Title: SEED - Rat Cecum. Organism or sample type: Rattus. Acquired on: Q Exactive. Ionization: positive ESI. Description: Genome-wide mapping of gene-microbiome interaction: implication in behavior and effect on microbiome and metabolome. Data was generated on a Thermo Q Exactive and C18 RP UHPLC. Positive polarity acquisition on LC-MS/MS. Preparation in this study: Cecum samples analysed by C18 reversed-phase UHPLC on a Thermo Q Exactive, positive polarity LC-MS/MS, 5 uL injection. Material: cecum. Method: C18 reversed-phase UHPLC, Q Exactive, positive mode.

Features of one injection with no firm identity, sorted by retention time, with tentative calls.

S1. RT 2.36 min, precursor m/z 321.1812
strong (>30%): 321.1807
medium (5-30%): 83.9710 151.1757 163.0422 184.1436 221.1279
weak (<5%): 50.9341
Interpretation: Tentative formulas, best first: C17H25N2O4+ (score 0.08, explains 28%). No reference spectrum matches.

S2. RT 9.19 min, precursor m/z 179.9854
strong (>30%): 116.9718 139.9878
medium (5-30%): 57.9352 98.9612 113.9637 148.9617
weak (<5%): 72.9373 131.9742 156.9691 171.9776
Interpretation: Reads as iron adduct ion (FeC5H6N3O+).

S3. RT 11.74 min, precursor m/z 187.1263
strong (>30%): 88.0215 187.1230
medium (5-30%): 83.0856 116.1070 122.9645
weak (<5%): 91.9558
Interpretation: Fragments with one fitting formula: 83.0856 C6H11+. No formula scored well. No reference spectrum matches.

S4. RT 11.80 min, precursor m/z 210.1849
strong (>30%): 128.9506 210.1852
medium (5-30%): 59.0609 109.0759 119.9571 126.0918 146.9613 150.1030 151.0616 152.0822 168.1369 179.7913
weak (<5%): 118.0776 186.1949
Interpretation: Ion formula probably C13H24NO+. This ion alone may not settle the call.

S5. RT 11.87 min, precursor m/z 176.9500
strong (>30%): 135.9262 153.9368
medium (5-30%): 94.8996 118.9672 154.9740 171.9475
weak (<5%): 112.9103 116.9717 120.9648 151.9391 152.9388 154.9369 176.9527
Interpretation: Likely inorganic or metal-containing ion.
